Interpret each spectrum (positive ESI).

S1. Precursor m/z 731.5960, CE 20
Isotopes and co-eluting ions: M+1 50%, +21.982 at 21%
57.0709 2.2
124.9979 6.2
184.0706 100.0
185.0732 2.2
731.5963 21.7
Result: The ion is C41H84N2O6P+. A better scan would help confirm this. Confidence 0.94. RT 15.8 min.
Assigned peaks: m/z 184.0706 C5H15NO4P+; m/z 731.5963 C41H84N2O6P+ precursor

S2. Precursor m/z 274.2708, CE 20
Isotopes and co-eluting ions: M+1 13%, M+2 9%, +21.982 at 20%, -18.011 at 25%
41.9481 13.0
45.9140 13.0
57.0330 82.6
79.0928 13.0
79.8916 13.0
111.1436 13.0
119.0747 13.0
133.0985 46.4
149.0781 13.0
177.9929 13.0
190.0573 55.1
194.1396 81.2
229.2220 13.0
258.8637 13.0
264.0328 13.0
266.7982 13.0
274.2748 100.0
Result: The ion is C16H36NO2+. A better scan would help confirm this. Much of the strong signal is not assigned to this ion. RT 14.9 min.

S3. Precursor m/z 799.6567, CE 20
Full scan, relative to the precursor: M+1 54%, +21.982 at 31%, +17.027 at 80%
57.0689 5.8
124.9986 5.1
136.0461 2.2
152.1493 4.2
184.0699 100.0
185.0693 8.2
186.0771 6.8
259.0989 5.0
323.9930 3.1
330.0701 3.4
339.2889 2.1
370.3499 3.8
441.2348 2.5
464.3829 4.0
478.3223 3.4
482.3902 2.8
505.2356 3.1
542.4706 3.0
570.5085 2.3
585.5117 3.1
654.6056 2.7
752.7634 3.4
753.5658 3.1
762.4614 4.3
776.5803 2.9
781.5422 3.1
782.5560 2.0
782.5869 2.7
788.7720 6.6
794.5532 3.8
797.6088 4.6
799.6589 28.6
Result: Best ion formula, uncertain: C46H92N2O6P+. RT 15.0 min.

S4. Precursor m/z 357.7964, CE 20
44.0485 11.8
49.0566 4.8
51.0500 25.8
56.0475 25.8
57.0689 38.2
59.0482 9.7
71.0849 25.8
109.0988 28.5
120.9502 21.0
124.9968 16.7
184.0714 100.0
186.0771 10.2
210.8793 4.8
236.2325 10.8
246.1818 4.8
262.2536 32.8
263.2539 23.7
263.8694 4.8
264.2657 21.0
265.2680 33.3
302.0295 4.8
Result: Fragments with one fitting formula: 71.0849 C5H11+, 59.0482 C3H7O+, 57.0689 C4H9+, 56.0475 C3H6N+, 44.0485 C2H6N+. No formula scored well. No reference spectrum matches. The spectrum may be mixed. RT 15.6 min.

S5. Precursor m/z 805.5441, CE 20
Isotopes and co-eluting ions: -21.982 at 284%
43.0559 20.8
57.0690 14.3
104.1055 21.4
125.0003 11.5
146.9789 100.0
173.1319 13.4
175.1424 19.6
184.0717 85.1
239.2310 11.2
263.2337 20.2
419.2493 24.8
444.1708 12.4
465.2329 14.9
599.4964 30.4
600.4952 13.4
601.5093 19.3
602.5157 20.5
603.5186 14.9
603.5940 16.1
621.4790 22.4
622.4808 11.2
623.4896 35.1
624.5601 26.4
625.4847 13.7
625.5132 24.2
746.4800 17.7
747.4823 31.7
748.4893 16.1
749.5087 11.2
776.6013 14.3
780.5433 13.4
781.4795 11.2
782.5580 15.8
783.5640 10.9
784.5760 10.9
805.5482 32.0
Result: Best ion formula, uncertain: C46H79NO8P+. What was isolated is the M+1 isotope of that ion. Confidence 0.72. RT 16.1 min.

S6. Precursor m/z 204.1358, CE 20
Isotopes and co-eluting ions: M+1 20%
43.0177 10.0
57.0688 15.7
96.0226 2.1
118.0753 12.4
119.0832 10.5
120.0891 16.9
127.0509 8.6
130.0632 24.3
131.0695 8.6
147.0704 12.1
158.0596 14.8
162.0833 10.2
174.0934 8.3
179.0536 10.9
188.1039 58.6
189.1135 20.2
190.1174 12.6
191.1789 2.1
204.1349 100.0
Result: Likely formula C13H17NO ([M+H]+, ion C13H18NO+). A better scan would help confirm this. Confidence 0.81. RT 15.0 min.
Assigned peaks: m/z 43.0177 C2H3O+; m/z 57.0688 C4H9+; m/z 119.0832 C9H11+ loss of C4H7NO; m/z 130.0632 C9H8N+ loss of C4H10O; m/z 188.1039 C12H14NO+ loss of CH4; m/z 204.1349 C13H18NO+ precursor

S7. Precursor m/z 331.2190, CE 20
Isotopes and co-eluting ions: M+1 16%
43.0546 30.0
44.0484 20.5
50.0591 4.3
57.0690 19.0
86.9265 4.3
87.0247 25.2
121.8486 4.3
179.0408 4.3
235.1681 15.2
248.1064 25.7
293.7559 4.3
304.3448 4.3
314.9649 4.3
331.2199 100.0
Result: Fragments with one fitting formula: 57.0690 C4H9+, 44.0484 C2H6N+, 43.0546 C3H7+. No formula scored well. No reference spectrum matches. RT 15.0 min.

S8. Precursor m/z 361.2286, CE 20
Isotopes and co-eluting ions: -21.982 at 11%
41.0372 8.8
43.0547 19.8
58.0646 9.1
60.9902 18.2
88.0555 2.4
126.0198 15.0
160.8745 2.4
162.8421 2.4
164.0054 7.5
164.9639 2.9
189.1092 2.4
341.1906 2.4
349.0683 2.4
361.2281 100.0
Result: Fragments with one fitting formula: 58.0646 C3H8N+, 43.0547 C3H7+, 41.0372 C3H5+. No formula scored well. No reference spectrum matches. RT 15.4 min.

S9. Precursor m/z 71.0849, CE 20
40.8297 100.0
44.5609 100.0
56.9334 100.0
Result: Best ion formula, uncertain: C5H11+. Possibly formed in the source. Much of the strong signal is not assigned to this ion. RT 15.4 min.

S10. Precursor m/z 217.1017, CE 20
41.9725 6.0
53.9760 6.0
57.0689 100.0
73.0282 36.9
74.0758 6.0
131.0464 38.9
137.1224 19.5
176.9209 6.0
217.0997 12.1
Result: Fragments with one fitting formula: 73.0282 C3H5O2+, 57.0689 C4H9+. No formula scored well. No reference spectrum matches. RT 15.7 min.

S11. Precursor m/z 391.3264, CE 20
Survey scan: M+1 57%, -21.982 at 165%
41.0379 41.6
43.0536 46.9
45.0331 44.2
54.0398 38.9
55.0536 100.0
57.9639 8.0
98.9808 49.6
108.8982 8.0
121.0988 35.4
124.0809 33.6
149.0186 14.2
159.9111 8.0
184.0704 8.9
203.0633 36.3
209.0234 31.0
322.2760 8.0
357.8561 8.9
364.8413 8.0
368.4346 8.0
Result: Fragments with one fitting formula: 55.0536 C4H7+, 45.0331 C2H5O+, 43.0536 C3H7+, 41.0379 C3H5+. No formula scored well. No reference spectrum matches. RT 15.3 min.

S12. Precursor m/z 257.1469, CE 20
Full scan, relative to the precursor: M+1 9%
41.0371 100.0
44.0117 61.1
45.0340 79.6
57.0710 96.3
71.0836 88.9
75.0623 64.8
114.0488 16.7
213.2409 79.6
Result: Ranked ion formulas (unconfirmed): C12H21N2O4+ 0.57. If right, neutral C12H20N2O4, [M+H]+. Assuming C12H21N2O4+: fragment formulas: 71.0836 C5H11+, 57.0710 C4H9+, 45.0340 C2H5O+, 44.0117 CH2NO+, 41.0371 C3H5+. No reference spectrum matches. RT 15.9 min.

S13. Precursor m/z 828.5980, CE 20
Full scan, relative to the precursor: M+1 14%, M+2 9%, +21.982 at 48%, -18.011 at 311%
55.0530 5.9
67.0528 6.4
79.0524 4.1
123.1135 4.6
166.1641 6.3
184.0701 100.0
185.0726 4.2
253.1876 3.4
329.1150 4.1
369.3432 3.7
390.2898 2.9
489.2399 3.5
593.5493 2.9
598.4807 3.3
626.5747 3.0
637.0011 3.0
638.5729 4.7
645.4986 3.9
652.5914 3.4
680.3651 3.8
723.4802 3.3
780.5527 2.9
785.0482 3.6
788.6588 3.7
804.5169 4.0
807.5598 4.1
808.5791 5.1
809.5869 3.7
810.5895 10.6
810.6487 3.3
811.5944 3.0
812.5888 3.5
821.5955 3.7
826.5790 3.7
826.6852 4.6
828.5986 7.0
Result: Mass differences fit H2O to 810.5895. Fragments with one fitting formula: 55.0530 C4H7+. No formula scored well. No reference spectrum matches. RT 15.8 min.

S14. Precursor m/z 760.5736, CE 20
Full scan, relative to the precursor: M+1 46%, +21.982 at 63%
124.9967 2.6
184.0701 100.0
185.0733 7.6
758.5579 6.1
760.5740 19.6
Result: Best ion formula, uncertain: C42H83NO8P+. A better scan would help confirm this. Confidence 0.82. RT 15.1 min.

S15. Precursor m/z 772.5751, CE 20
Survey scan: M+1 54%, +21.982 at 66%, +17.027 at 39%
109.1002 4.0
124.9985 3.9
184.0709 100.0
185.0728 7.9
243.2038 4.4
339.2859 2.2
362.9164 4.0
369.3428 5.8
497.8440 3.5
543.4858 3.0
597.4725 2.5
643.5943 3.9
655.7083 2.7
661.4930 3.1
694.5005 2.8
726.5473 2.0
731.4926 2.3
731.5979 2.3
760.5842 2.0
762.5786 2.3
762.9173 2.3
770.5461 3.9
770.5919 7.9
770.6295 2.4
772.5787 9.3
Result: Best ion formula, uncertain: C43H83NO8P+. RT 15.9 min.
Assigned peaks: m/z 109.1002 C8H13+; m/z 184.0709 C5H15NO4P+; m/z 772.5787 C43H83NO8P+ precursor

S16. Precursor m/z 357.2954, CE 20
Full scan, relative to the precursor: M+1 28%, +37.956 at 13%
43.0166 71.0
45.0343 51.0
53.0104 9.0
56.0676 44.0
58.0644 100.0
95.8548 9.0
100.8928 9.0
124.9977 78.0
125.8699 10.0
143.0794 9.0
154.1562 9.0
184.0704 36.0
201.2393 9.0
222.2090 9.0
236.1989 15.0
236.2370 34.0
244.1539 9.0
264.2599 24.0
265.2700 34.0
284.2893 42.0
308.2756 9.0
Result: Fragments with one fitting formula: 58.0644 C3H8N+, 45.0343 C2H5O+, 43.0166 C2H3O+. No formula scored well. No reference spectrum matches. RT 16.0 min.

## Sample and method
Species: Homo sapiens
Acquired on: Bruker TIMS tof MS
Run details: material: urine; extract: FASP filtrate; sample source: Urine; chromatography: Reversed phase; Bruker Intensity Solo 1.8 C18-2 (2.1 × 100 mm 1.8 μm 90 Å); factor: Metabolite peak Area
Dataset: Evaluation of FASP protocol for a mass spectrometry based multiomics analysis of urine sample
